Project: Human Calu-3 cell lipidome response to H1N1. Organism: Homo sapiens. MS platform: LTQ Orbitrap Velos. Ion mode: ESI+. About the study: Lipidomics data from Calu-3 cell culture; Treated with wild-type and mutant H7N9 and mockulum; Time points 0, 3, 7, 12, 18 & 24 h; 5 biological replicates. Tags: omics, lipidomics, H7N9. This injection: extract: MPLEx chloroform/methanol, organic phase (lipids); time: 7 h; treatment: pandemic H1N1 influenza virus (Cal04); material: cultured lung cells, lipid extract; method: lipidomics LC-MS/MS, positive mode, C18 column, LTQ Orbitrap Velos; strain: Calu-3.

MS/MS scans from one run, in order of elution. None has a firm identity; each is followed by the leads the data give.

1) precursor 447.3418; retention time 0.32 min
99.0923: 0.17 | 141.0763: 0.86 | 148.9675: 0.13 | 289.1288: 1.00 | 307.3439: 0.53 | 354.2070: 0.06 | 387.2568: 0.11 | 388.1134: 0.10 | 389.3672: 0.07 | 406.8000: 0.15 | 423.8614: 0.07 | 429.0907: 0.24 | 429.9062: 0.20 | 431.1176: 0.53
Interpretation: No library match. Formula: undetermined. Fragments with one fitting formula: 141.0763 C5H9N4O+, 99.0923 C5H11N2+.

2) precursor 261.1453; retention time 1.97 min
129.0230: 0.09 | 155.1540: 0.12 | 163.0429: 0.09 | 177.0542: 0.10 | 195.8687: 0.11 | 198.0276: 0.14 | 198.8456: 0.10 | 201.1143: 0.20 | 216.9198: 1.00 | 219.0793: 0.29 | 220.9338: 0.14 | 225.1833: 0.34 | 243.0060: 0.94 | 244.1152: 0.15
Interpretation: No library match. Formula: undetermined. Fragments with one fitting formula: 155.1540 C9H19N2+.

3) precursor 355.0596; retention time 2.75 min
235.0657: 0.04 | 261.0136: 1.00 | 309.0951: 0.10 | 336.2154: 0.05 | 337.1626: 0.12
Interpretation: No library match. Ranked ion formulas (unconfirmed): C14H15N2O7S+ (score 0.50, explains 45%). If right, neutral C14H14N2O7S, [M+H]+.

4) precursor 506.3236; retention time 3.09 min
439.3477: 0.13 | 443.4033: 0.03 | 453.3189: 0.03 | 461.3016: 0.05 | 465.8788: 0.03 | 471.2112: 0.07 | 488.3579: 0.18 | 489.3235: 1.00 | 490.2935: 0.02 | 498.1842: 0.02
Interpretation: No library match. Ranked ion formulas (unconfirmed): C25H49NO7P+ (score 0.28, explains 42%).

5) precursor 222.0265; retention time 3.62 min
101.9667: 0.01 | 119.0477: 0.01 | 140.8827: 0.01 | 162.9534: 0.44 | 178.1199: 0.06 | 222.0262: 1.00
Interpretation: Likely inorganic or metal-containing ion.

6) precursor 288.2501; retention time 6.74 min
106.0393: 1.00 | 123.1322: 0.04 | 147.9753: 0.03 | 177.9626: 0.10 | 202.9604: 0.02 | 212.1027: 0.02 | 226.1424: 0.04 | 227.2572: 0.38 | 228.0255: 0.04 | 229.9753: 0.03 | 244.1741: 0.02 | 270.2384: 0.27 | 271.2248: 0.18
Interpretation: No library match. Formula: undetermined. Neutral losses: H2O to 270.2384.

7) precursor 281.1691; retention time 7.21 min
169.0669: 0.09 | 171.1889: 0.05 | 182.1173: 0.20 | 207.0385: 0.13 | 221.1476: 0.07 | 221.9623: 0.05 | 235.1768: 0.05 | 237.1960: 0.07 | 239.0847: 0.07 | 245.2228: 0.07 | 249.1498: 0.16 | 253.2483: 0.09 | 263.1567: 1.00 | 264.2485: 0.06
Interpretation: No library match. Ranked ion formulas (unconfirmed): C15H25N2OS+ (score 0.09, explains 21%).

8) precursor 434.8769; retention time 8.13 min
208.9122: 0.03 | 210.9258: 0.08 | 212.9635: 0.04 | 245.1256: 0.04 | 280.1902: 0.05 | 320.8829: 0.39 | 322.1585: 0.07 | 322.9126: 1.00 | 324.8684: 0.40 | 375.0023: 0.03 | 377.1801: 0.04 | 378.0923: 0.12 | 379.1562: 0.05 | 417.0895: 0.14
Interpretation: Likely inorganic or metal-containing ion. A better scan would help confirm this.

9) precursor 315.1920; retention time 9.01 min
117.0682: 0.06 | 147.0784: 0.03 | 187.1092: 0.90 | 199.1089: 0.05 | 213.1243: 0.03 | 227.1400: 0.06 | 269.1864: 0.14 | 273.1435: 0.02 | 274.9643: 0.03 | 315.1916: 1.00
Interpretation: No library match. Ranked ion formulas (unconfirmed): C18H28NaO3+ (score 0.08, explains 77%). Neutral losses: CH2O2 to 269.1864.

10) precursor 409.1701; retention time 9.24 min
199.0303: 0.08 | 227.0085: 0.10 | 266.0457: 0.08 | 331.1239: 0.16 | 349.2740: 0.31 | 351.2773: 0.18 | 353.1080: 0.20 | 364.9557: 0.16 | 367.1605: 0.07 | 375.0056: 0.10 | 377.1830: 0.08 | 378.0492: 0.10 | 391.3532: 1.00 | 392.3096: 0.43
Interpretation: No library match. Formula: undetermined. Neutral losses: C4H8 to 353.1080, C6H6 to 331.1239.

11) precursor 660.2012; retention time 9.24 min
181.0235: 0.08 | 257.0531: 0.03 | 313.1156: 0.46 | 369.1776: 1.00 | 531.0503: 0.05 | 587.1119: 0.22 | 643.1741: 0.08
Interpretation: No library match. Ranked ion formulas (unconfirmed): C23H39N3O17P+ (score 0.17, explains 97%); C28H35N3NaO14+ (score 0.12, explains 100%).

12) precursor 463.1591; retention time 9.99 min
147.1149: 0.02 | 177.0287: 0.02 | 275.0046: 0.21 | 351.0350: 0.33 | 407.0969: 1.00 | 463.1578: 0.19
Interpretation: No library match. Ranked ion formulas (unconfirmed): C22H24N4NaO6+ (score 0.09, explains 100%). Neutral losses: C4H8 to 407.0969.

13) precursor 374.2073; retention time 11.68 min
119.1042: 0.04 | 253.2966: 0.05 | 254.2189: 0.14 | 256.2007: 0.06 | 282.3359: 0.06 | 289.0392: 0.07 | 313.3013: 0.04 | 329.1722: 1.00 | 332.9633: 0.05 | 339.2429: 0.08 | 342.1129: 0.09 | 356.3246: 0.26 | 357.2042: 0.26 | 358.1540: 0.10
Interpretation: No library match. Ranked ion formulas (unconfirmed): C20H28N3O4+ (score 0.11, explains 36%).

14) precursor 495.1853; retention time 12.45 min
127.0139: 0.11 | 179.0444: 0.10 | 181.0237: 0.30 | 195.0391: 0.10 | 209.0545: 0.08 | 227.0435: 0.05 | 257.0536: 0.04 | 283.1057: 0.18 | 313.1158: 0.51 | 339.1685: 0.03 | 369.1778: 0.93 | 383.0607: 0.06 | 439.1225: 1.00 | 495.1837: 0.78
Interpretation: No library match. Ranked ion formulas (unconfirmed): C23H28N4NaO7+ (score 0.09, explains 98%). Neutral losses: C4H8 to 439.1225.

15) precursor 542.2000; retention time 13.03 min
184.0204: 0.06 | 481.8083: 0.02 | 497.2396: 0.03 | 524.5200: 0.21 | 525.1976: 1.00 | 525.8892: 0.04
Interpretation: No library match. Ranked ion formulas (unconfirmed): C26H33NNaO10+ (score 0.19, explains 49%).

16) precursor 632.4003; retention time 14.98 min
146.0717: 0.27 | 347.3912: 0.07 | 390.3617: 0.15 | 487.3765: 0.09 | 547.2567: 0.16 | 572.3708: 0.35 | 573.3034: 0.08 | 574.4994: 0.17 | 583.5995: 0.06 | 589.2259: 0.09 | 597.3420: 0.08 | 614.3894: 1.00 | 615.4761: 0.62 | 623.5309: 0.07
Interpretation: Best ion formula, uncertain: C32H58NO11+.

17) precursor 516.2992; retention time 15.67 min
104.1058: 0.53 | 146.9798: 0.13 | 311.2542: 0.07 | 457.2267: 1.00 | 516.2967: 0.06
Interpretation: Best ion formula, uncertain: C26H46NO7S+. This spectrum alone may not be enough to confirm it.
Peak formulas, by exact mass: 146.9798 = C3HNO6+•; 457.2267 = C23H37O7S+; 516.2967 = precursor

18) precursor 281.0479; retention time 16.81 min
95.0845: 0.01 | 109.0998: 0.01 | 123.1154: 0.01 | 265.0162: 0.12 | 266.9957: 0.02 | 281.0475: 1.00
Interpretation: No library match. Ranked ion formulas (unconfirmed): C13H13O5S+ (score 0.43, explains 45%).

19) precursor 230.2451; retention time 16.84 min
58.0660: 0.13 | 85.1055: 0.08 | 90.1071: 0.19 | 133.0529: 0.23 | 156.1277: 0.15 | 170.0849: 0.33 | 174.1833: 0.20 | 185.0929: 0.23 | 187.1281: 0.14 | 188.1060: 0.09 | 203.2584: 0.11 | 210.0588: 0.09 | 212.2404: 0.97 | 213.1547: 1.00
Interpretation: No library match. Formula: undetermined. Neutral losses: C4H8 to 174.1833.

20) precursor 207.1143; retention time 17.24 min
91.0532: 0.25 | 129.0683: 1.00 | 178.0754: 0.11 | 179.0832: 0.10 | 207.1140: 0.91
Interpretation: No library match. Ranked ion formulas (unconfirmed): C14H16Na+ (score 0.12, explains 74%). Neutral losses: C2H4 to 179.0832, C6H6 to 129.0683.

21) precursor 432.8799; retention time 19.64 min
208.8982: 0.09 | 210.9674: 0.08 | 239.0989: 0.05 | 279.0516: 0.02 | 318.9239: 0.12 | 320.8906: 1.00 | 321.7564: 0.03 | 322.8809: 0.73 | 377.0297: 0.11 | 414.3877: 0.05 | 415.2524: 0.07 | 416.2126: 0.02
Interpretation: Likely inorganic or metal-containing ion. A better scan would help confirm this.

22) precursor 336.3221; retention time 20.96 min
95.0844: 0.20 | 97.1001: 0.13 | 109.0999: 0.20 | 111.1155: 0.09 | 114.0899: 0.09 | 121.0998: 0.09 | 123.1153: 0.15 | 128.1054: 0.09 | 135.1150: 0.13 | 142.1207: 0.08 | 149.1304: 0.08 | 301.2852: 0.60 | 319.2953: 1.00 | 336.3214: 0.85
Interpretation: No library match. Formula: undetermined. Neutral losses: NH3 to 319.2953, H2O + NH3 to 301.2852.

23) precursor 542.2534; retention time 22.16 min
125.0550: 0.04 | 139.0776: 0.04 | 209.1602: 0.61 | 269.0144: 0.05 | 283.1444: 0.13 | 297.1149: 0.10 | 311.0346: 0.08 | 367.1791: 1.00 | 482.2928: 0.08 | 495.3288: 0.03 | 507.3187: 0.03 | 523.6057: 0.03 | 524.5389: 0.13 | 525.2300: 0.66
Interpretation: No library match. Formula: undetermined.

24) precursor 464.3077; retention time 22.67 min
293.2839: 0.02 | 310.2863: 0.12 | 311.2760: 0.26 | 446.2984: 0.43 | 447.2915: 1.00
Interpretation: Best ion formula, uncertain: C20H42N5O7+. Some main peaks are unassigned, so the spectrum may be mixed.

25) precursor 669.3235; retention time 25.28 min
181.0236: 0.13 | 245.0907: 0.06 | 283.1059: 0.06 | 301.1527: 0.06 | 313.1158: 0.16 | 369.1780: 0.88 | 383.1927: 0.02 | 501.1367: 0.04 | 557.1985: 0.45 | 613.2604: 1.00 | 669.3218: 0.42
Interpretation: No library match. Ranked ion formulas (unconfirmed): C32H49N2O13+ (score 0.11, explains 98%). Neutral losses: C4H8 to 613.2604.

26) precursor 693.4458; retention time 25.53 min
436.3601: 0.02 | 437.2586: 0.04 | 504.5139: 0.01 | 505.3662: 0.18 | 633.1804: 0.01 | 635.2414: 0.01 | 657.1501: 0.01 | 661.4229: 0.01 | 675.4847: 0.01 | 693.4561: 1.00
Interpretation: Best ion formula, uncertain: C37H67NaO8P+. Another ion of the same compound would help confirm this.
Peak formulas, by exact mass: 661.4229 = C36H63NaO7P+

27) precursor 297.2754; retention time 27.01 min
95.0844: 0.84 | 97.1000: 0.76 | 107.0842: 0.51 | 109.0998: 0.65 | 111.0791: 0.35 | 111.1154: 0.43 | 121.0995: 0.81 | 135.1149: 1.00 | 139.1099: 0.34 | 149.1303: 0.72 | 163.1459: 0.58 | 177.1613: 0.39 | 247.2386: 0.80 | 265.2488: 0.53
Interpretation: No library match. Formula: undetermined. Neutral losses: CH4O to 265.2488.

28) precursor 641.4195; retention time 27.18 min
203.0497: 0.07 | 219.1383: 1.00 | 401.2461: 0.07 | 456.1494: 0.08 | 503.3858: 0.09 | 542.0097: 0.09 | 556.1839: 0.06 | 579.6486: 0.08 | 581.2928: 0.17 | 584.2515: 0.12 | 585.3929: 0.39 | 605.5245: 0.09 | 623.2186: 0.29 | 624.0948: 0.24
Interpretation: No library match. Ranked ion formulas (unconfirmed): C42H57O5+ (score 0.17, explains 35%).

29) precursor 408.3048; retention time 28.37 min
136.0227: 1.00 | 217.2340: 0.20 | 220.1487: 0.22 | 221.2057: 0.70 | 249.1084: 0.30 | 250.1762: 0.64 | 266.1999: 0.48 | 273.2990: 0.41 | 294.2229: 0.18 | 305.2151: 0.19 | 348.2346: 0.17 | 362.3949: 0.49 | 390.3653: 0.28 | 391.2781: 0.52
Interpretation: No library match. Formula: undetermined. Neutral losses: NH3 to 391.2781.
